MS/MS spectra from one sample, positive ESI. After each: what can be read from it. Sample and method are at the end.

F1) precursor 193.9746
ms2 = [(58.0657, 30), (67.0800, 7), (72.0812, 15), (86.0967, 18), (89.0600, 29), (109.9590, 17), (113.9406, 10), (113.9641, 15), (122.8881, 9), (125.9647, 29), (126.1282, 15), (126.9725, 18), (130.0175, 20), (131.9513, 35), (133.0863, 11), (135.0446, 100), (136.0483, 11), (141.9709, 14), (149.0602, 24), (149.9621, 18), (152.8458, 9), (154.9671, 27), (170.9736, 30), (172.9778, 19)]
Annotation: Unknown. RT 194 s.

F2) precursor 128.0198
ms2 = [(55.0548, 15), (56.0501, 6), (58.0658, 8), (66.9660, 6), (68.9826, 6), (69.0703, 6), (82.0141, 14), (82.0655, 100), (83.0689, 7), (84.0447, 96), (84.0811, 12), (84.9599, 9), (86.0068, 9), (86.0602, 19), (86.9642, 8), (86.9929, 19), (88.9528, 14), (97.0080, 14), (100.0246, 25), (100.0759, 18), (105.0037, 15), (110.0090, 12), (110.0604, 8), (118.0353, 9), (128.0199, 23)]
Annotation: Mass differences fit H2O to 110.0090, CO to 100.0246, CH2O2 to 82.0141. RT 227 s.

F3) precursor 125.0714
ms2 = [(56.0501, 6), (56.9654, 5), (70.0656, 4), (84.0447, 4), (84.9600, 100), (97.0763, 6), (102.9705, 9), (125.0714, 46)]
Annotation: Best ion formula, uncertain: C6H9N2O+. Some main peaks are unassigned, so the spectrum may be mixed. RT 567 s.

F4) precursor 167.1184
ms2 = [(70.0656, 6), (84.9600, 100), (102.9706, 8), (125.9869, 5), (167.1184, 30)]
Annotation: Best ion formula, uncertain: C9H15N2O+. Some main peaks are unassigned, so the spectrum may be mixed. RT 567 s.

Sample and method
Mass spectrometer: Q Exactive
Method: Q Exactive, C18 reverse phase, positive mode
Run type: blank
Title: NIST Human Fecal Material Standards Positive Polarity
